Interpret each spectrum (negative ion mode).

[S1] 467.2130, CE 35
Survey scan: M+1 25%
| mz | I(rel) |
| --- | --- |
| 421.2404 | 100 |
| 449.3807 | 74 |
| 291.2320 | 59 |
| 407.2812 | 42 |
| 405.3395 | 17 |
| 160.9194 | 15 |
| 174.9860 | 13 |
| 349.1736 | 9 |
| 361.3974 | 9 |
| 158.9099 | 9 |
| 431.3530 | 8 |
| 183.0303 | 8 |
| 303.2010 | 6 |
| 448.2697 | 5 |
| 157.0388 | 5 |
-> Ion formula probably C20H35O12-. A better scan would help confirm this. Much of the strong signal is not assigned to this ion. RT = 2842 s

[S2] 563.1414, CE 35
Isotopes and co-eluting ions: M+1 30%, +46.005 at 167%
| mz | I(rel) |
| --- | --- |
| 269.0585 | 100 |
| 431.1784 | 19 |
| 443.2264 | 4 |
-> Ion formula probably C26H27O14-. This ion alone may not settle the call. RT = 2836 s

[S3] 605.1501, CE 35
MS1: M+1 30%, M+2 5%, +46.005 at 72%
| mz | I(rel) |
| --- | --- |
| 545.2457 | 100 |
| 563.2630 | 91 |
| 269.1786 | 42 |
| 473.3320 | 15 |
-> Ion formula C28H29O15-; adduct and structure open. A better scan would help confirm this. Much of the strong signal is not assigned to this ion. RT = 2842 s

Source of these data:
Listed for the study as a whole: Petroselinum crispum, blank sample
Mass spectrometer: LTQ-FT (Thermo Fisher Scientific)
This injection: cultivar: Paramount; tissue: shoot; organism: Petroselinum crispum; treatment: cultivation shelf grown
Title: LC-MS analysis of parsley
